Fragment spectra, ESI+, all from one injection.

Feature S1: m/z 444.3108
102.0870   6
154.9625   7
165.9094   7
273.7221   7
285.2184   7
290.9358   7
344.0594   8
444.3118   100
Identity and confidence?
Ion formula C27H42NO4+; adduct and structure open. This scan alone may not settle the call. RT = 3.7 min

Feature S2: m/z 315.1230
93.0701   3
95.0856   3
105.0698   5 (C8H9+)
107.0491   15 (C7H7O+)
121.0648   3
123.0440   11 (C7H7O2+)
133.0648   100 (C9H9O+)
145.0649   6 (C10H9O+)
149.0596   10 (C9H9O2+)
165.0547   8 (C9H9O3+)
251.1067   3
261.0911   3
279.1014   10 (C18H15O3+ loss of 2 H2O)
279.2107   5
287.2010   7
297.1119   18 (C18H17O4+ loss of H2O)
297.2209   14
315.1201   5 (C18H19O5+ (precursor))
Which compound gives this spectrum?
Tentatively 6-Hydroxyenterolactone, O=C1OCC(Cc2cccc(O)c2)C1Cc1cc(O)ccc1O or a related isomer (C18H18O5, [M+H]+). Estimated probability 0.52. RT = 3.6 min.
Chance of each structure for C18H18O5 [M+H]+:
5-Hydroxyenterolactone, O=C1OCC(Cc2cccc(O)c2)C1Cc1cc(O)cc(O)c1 0.26
4'-Hydroxyenterolactone, O=C1OCC(Cc2ccc(O)c(O)c2)C1Cc1cccc(O)c1 0.10
4-Hydroxyenterolactone, O=C1OCC(Cc2cccc(O)c2)C1Cc1ccc(O)c(O)c1 0.08
6'-Hydroxyenterolactone, O=C1OCC(Cc2cc(O)ccc2O)C1Cc1cccc(O)c1 0.04
6-Hydroxyenterolactone, O=C1OCC(Cc2cccc(O)c2)C1Cc1cc(O)ccc1O 0.04
not listed 0.48

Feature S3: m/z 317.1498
81.0701   18 (C6H9+)
95.0857   22 (C7H11+)
107.0856   21 (C8H11+)
121.1013   19
133.1012   20
145.1015   24 (C11H13+)
149.1324   18 (C11H17+)
159.1168   28 (C12H15+)
161.1323   25 (C12H17+)
173.1326   25 (C13H17+)
187.1483   25 (C14H19+)
229.1335   64 (C14H17N2O+ loss of C3H4O3)
257.1293   27 (C15H17N2O2+ loss of C2H4O2)
271.1430   31
281.2262   75
289.1538   37 (C16H21N2O3+ loss of CO)
299.1400   29 (C17H19N2O3+ loss of H2O)
299.2365   100
Identity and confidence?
Ion C17H21N2O4+, likely [M+H]+ of C17H20N2O4; structure open. This scan alone may not settle the call. Estimated probability 0.79. RT = 3.7 min.
Chance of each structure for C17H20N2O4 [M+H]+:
CCC1=C(C)C(=O)NC1=Cc1[nH]c(C=O)c(CCC(=O)O)c1C (in silico) 0.10
CCC1=C(C)C(=Cc2[nH]c(C=O)c(CCC(=O)O)c2C)NC1=O (in silico) 0.04
not listed 0.86

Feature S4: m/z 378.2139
81.0337   5 (C5H5O+)
136.0618   100 (C5H6N5+)
193.1221   11 (C12H17O2+)
333.7625   5
378.2150   16 (C18H28N5O4+ (precursor))
What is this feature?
Best ion formula, uncertain: C18H28N5O4+. Estimated probability 0.70. RT = 3.4 min.
Chance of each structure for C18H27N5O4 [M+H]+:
COC(=O)CCCCCCCC1OC(n2cnc3c(N)ncnc32)CC1O (in silico) 0.13
not listed 0.87

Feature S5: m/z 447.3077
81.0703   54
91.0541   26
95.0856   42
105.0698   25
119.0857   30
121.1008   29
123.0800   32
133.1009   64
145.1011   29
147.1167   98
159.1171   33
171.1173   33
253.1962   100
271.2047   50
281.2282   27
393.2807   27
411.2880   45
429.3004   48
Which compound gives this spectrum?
Small ions: 171.1173 C13H15+, 159.1171 C12H15+, 147.1167 C11H15+, 145.1011 C11H13+, 123.0800 C8H11O+, 119.0857 C9H11+, 105.0698 C8H9+, 95.0856 C7H11+, 91.0541 C7H7+, 81.0703 C6H9+. Commonly read as 91.0541 (benzyl or tropylium), though other structures fit. No confident formula. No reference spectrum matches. RT = 3.6 min

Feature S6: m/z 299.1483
83.0858   11 (C6H11+)
93.0697   8 (C7H9+)
95.0858   8 (C7H11+)
105.0700   8 (C8H9+)
107.0855   14 (C8H11+)
119.0855   11 (C9H11+)
131.0856   25 (C10H11+)
133.1013   18
145.1013   12 (C11H13+)
157.1012   12 (C12H13+)
159.1169   12 (C12H15+)
171.1169   11 (C13H15+)
173.1330   11 (C13H17+)
183.1167   9 (C14H15+)
197.1329   11
253.1952   100
281.1897   12
299.1516   8 (C15H23O6+ (precursor))
What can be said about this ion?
Best ion formula, uncertain: C15H23O6+. Another ion of the same compound would help confirm this. Estimated probability 0.83. RT = 3.0 min

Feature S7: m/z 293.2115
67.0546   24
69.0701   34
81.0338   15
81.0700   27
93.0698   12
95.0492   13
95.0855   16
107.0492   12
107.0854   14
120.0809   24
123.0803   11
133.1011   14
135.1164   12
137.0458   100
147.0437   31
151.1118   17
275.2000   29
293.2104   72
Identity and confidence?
Losses from the precursor: H2O to 275.2000. Small ions: 151.1118 C10H15O+, 123.0803 C8H11O+, 107.0854 C8H11+, 107.0492 C7H7O+, 95.0855 C7H11+, 95.0492 C6H7O+, 93.0698 C7H9+, 81.0700 C6H9+, 81.0338 C5H5O+, 69.0701 C5H9+, 67.0546 C5H7+. No confident formula. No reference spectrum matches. RT = 3.4 min

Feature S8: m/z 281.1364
81.0701   21 (C6H9+)
93.0701   8 (C7H9+)
95.0856   6 (C7H11+)
109.1012   13 (C8H13+)
133.1012   7
145.1016   8 (C11H13+)
157.1010   13 (C12H13+)
159.1168   7 (C12H15+)
171.1162   14
175.1462   7
185.1332   15
187.1485   9
199.1483   11
211.1476   9
225.1642   8
263.1252   6 (C13H20NaO4+ loss of H2O)
270.8507   6
281.1361   100 (C13H22NaO5+ (precursor))
Identity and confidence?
Best ion formula, uncertain: C13H22NaO5+. Another ion of the same compound would help confirm this. Estimated probability 0.81. RT = 3.5 min

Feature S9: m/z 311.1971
69.0451   46 (C3H5N2+)
74.9852   4
76.9329   4
247.0737   6
268.3381   6
279.1702   10 (C15H23N2O3+ loss of CH4O)
311.1971   100 (C16H27N2O4+ (precursor))
Annotation?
Best ion formula, uncertain: C16H27N2O4+. This scan alone may not settle the call. Estimated probability 0.64. RT = 3.3 min

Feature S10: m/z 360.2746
74.0603   100 (C3H8NO+)
81.0337   6 (C5H5O+)
86.0061   6
110.8727   6
132.0112   9
136.0617   65
144.1384   42 (C8H18NO+)
172.1323   8 (C9H18NO2+)
173.1171   10 (C9H17O3+)
174.1491   23 (C9H20NO2+)
193.1213   10
208.7736   7
230.1211   33
246.1696   20 (C12H24NO4+)
282.2411   8
328.2479   40 (C18H34NO4+ loss of CH4O)
342.2627   13
360.2766   21 (C19H38NO5+ (precursor))
What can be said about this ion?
Best ion formula, uncertain: C19H38NO5+. Estimated probability 0.89. RT = 3.7 min

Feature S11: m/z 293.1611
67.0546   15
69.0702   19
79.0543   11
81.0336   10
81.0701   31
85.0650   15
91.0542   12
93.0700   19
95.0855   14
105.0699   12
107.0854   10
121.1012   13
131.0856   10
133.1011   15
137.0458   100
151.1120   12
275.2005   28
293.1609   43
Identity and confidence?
Best ion formula, uncertain: C13H26NO4S+. What was isolated is the M+1 isotope of that ion. Estimated probability 0.81. RT = 3.4 min

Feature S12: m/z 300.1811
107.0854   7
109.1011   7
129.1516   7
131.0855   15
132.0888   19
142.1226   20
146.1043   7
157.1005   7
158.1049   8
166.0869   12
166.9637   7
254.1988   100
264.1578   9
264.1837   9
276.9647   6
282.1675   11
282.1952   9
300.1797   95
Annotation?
Small ions: 142.1226 C8H16NO+, 109.1011 C8H13+, 107.0854 C8H11+. No confident formula. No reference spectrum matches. RT = 3.0 min

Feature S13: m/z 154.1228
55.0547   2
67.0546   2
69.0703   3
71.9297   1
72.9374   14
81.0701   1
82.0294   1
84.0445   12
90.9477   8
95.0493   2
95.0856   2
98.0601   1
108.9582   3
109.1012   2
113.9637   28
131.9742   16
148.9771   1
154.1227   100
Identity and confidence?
Ion formula C9H16NO+; adduct and structure open. RT = 3.2 min

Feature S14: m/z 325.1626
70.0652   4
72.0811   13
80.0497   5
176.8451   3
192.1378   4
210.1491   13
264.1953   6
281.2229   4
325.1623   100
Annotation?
Small ions: 80.0497 C5H6N+, 72.0811 C4H10N+, 70.0652 C4H8N+. Commonly read as 70.0652 (proline immonium), though other structures fit. No confident formula. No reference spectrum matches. RT = 3.4 min

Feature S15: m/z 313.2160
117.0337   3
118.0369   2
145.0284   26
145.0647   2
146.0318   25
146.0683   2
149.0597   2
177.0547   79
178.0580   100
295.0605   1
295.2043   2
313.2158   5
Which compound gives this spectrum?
Ion formula C21H29O2+; adduct and structure open. This scan alone may not settle the call. Much of the strong signal is not assigned to this ion. RT = 3.1 min

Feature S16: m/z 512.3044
57.0421   4
58.0284   4 (C2H4NO+)
84.9411   4
89.0386   5 (C7H5+)
216.2048   5
324.7888   7
401.4492   5
414.3355   16 (C27H44NO2+ loss of H2O4S)
432.3473   100 (C27H46NO3+ loss of SO3)
512.3043   32 (C27H46NO6S+ (precursor))
What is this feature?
Best ion formula, uncertain: C27H46NO6S+. Class: Steroids and steroid derivatives. Estimated probability 0.73. RT = 3.3 min

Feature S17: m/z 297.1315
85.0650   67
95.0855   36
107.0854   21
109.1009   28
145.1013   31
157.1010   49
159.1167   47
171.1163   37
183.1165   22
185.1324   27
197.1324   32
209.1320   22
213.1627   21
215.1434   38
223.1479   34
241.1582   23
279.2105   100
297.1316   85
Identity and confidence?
Best ion formula, uncertain: C13H22NaO6+. Another ion of the same compound would help confirm this. RT = 3.5 min

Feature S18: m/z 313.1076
53.9186   2
84.0809   3
121.0643   5 (C8H9O+)
123.0439   4
149.0598   100 (C9H9O2+)
165.0545   12 (C9H9O3+)
195.8670   2
220.2321   2
221.1328   3
223.1479   5
239.1447   5
267.1386   14
285.1479   8
295.0972   10 (C18H15O4+ loss of H2O)
295.2042   4
313.1054   16 (C18H17O5+ (precursor))
Annotation?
Ion C18H17O5+, likely [M+H]+ of C18H16O5; structure open. Estimated probability 0.70. RT = 3.0 min

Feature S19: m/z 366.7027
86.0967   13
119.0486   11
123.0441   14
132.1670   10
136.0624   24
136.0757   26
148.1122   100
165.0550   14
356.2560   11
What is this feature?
Small ions: 148.1122 C10H14N+, 136.0757 C8H10NO+, 123.0441 C7H7O2+, 86.0967 C5H12N+. Commonly read as 136.0757 (tyrosine immonium), though other structures fit. No confident formula. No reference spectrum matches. RT = 3.0 min

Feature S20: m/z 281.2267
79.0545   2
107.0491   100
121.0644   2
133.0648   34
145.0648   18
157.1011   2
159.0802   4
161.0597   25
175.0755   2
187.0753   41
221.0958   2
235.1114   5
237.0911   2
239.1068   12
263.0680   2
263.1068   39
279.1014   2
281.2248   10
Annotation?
Ion formula C21H29+; adduct and structure open. This scan alone may not settle the call. Much of the strong signal is not assigned to this ion. RT = 3.3 min

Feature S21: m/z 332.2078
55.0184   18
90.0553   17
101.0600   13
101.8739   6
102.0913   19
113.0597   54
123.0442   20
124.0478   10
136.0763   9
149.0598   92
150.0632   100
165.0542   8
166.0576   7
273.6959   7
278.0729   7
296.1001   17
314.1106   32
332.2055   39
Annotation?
Small ions: 123.0442 C7H7O2+, 113.0597 C6H9O2+, 102.0913 C5H12NO+, 101.0600 C5H9O2+, 90.0553 C3H8NO2+. No confident formula. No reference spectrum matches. RT = 3.0 min

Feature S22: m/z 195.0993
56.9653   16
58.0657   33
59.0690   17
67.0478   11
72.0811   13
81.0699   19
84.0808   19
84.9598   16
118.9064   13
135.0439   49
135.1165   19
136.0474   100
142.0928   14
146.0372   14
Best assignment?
Small ions: 84.0808 C5H10N+, 81.0699 C6H9+, 72.0811 C4H10N+. Commonly read as 84.0808 (lysine or pipecolate immonium), though other structures fit. No confident formula. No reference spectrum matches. RT = 3.5 min

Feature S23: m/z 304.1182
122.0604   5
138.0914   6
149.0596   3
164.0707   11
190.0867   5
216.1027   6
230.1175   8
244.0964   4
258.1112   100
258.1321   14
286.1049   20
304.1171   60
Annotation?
Ion formula C16H18NO5+; adduct and structure open. RT = 3.4 min

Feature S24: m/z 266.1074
64.0857   3
134.0465   5 (C5H4N5+)
182.0494   100 (C6H8N5S+ (piece *Nc1nc(SC)nc2nc[nH]c12))
194.0493   9 (C7H8N5S+ (piece *CNc1nc(SC)nc2nc[nH]c12))
200.0930   5 (C10H10N5+ loss of CH6OS)
205.0536   5 (C9H9N4S+ loss of C2H7NO)
207.2252   4
231.0698   12 (C11H11N4S+ loss of H2O + NH3)
248.0962   40 (C11H14N5S+ loss of H2O)
266.1072   88 (C11H16N5OS+ (precursor))
Identity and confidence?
Likely CSc1nc(NCC=C(C)CO)c2[nH]cnc2n1 (C11H15N5OS, [M+H]+). Estimated probability 0.80. RT = 3.0 min.
Chance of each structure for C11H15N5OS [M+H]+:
CSc1nc(NCC=C(C)CO)c2[nH]cnc2n1 0.80
not listed 0.20

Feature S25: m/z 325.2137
70.0655   62 (C4H8N+)
80.0497   18 (C5H6N+)
84.0810   5 (C5H10N+)
85.0284   5 (C4H5O2+)
116.0707   49 (C5H10NO2+)
134.1402   2
145.0499   4 (C6H9O4+)
192.1384   26 (C12H18NO+)
210.1489   54 (C12H20NO2+)
244.1693   5 (C16H22NO+ loss of CH7NO3)
261.1971   9 (C16H25N2O+ loss of CH2O2 + H2O)
262.1800   58 (C16H24NO2+ loss of CH5NO2)
285.3148   3
289.1913   3 (C17H25N2O2+ loss of 2 H2O)
290.1755   8 (C17H24NO3+ loss of H2O + NH3)
307.2021   23 (C17H27N2O3+ loss of H2O)
325.2124   100 (C17H29N2O4+ (precursor))
What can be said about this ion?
Best ion formula, uncertain: C17H29N2O4+. Estimated probability 0.78. RT = 3.6 min

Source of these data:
Source given for the study: environmental samples
MS platform: Q Exactive
Sample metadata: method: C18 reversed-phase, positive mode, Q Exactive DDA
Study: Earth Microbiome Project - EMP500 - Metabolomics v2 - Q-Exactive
